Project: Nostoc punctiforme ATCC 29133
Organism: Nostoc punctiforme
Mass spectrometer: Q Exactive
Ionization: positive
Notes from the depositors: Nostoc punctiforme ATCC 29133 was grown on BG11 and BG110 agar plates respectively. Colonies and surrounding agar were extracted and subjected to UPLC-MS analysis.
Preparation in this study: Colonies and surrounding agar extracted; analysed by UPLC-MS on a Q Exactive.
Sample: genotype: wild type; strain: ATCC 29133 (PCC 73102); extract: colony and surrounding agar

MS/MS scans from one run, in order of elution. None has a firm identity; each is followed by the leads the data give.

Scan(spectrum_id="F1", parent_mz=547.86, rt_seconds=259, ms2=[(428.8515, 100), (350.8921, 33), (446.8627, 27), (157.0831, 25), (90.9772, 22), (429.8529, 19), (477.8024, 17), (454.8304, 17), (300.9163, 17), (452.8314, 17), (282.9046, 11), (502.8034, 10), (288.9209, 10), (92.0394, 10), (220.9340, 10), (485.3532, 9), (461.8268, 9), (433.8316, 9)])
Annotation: Reads as inorganic or metal-containing ion. (p = 0.80)

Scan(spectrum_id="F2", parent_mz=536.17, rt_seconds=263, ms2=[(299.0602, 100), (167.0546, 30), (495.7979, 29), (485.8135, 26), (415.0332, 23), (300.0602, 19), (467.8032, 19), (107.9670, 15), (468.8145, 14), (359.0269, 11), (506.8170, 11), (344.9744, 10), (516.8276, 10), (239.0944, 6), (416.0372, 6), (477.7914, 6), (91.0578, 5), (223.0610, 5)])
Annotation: Reads as siloxane background ion. (p = 0.95)

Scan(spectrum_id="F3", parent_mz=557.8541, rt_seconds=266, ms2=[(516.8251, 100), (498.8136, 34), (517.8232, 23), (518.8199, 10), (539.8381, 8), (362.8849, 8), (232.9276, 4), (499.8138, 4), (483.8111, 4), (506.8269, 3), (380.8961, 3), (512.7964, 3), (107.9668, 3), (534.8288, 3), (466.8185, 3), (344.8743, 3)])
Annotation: Reads as inorganic or metal-containing ion. (p = 0.80)

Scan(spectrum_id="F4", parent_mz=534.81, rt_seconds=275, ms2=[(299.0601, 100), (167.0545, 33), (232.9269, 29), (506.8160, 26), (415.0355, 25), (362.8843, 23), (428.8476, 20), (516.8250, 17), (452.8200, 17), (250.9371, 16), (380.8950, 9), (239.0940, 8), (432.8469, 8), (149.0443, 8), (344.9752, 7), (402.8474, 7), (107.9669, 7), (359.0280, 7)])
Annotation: Reads as inorganic or metal-containing ion. (p = 0.80)

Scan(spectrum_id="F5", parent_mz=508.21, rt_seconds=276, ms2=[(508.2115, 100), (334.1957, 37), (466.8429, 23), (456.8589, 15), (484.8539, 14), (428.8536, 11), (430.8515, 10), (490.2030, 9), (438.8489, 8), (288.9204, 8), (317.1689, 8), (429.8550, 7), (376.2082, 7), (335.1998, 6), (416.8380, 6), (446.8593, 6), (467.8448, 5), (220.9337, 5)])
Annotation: Unknown.

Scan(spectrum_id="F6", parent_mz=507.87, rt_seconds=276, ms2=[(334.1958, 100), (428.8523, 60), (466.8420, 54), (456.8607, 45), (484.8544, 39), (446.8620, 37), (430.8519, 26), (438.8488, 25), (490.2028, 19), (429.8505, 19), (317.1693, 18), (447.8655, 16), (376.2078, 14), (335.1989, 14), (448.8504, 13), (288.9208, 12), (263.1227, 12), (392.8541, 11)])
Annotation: Reads as inorganic or metal-containing ion. (p = 0.80)

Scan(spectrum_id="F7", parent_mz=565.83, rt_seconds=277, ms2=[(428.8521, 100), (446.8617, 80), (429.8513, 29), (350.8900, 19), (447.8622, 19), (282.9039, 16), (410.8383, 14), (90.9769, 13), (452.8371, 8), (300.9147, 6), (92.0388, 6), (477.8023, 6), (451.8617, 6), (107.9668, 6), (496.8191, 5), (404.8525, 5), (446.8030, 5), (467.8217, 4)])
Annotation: Reads as inorganic or metal-containing ion. (p = 0.80)

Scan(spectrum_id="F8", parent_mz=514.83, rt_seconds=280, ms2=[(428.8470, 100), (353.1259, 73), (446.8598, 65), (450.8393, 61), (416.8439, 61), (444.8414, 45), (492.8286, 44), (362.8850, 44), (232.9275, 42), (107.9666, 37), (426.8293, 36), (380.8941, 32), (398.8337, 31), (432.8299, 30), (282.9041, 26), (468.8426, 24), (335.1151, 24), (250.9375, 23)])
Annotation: Reads as inorganic or metal-containing ion. (p = 0.80)

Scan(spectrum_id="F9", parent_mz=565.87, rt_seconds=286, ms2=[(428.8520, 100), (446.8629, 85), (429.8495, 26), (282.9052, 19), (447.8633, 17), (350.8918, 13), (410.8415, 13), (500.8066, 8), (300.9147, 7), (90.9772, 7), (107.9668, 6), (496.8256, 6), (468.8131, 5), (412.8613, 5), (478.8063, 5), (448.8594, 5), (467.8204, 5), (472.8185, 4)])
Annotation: Reads as inorganic or metal-containing ion. (p = 0.80)

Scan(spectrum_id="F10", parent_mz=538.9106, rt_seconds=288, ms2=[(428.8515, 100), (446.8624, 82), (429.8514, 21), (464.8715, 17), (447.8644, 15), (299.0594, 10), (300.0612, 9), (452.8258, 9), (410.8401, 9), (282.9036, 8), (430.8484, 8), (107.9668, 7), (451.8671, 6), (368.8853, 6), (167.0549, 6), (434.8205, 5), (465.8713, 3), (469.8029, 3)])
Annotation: Reads as inorganic or metal-containing ion. (p = 0.80)

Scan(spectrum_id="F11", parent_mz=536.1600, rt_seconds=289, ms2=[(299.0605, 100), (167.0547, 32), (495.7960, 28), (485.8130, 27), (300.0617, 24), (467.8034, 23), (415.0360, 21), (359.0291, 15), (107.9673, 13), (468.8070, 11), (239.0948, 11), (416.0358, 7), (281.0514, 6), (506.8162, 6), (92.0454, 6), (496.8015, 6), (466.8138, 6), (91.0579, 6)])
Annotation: Reads as siloxane background ion. (p = 0.95)

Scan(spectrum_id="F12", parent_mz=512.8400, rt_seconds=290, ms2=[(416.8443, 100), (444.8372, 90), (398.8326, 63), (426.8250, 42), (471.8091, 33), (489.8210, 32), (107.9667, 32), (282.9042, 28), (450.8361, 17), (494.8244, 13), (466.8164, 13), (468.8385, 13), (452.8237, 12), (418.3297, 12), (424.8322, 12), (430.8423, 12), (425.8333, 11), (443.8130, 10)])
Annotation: Reads as inorganic or metal-containing ion. (p = 0.80)

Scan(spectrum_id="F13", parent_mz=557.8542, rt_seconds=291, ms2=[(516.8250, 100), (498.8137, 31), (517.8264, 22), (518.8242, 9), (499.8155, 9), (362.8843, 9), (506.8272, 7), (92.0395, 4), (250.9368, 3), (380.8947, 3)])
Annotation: Reads as inorganic or metal-containing ion. (p = 0.80)

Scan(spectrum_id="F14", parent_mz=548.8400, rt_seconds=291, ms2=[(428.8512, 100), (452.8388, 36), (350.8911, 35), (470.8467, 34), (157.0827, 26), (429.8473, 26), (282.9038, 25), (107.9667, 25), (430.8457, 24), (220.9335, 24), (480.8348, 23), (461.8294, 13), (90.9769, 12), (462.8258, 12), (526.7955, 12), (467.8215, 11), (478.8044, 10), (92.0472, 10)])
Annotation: Reads as inorganic or metal-containing ion. (p = 0.80)

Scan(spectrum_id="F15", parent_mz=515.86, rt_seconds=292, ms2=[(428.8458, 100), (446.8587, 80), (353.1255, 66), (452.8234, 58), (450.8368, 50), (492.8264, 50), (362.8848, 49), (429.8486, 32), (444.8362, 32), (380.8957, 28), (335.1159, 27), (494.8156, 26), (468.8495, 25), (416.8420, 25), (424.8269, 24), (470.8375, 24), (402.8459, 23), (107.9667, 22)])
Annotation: Reads as inorganic or metal-containing ion. (p = 0.80)

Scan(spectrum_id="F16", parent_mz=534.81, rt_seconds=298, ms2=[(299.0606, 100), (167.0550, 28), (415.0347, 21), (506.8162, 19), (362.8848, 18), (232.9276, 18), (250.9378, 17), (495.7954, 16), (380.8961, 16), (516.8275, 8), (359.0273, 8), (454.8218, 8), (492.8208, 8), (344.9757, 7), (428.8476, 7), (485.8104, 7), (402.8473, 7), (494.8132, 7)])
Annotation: Reads as inorganic or metal-containing ion. (p = 0.80)

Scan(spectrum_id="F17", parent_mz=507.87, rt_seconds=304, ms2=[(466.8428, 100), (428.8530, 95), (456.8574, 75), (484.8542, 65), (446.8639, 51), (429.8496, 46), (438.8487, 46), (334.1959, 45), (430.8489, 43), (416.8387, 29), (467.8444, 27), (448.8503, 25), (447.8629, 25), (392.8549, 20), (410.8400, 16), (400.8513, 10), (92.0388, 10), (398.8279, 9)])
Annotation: Reads as inorganic or metal-containing ion. (p = 0.80)

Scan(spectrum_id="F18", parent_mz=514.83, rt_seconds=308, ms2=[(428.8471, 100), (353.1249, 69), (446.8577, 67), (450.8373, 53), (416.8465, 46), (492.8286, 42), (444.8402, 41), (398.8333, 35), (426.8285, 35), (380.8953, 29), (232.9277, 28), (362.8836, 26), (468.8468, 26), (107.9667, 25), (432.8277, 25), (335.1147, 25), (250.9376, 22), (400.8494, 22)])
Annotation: Reads as inorganic or metal-containing ion. (p = 0.80)

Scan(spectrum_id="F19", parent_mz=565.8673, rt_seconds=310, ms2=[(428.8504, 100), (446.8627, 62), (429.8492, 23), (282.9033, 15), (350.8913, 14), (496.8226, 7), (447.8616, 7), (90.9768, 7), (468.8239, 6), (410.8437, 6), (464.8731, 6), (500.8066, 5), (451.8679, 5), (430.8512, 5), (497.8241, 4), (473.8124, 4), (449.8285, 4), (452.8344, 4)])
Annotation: Reads as inorganic or metal-containing ion. (p = 0.80)

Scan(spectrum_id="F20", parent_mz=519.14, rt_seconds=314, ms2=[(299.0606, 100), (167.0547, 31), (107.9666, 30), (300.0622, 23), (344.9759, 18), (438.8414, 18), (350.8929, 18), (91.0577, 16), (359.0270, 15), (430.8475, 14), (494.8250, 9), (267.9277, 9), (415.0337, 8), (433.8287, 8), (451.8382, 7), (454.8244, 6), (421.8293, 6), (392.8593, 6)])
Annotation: Reads as siloxane background ion. (p = 0.95)

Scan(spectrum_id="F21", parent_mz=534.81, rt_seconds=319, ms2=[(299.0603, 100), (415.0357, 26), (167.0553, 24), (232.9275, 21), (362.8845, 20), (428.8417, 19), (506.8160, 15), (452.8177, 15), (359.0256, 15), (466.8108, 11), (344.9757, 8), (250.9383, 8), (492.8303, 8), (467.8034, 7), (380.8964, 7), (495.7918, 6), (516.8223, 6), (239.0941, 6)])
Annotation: Reads as inorganic or metal-containing ion. (p = 0.80)

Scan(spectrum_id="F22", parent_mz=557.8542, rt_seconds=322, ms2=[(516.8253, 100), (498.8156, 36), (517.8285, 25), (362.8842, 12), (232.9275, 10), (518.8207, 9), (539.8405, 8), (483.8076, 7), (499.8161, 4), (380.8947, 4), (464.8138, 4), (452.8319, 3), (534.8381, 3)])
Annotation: Reads as inorganic or metal-containing ion. (p = 0.80)

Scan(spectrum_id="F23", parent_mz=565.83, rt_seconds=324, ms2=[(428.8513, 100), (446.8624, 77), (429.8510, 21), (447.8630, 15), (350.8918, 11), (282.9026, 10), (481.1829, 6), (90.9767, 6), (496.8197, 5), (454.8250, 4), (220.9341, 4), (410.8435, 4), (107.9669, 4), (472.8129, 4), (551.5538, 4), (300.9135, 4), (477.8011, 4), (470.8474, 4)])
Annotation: Reads as inorganic or metal-containing ion. (p = 0.80)

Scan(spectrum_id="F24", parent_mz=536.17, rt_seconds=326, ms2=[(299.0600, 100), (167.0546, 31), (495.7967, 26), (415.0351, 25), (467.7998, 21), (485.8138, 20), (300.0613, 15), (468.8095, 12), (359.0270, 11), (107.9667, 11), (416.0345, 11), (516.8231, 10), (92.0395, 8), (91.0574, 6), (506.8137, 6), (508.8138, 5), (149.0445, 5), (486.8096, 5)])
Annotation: Reads as siloxane background ion. (p = 0.95)

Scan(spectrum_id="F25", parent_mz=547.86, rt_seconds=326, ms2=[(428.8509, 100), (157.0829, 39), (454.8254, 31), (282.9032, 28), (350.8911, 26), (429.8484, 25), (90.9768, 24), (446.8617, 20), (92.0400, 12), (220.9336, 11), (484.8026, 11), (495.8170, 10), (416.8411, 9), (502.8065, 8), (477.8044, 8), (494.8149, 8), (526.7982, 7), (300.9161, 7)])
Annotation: Reads as inorganic or metal-containing ion. (p = 0.80)
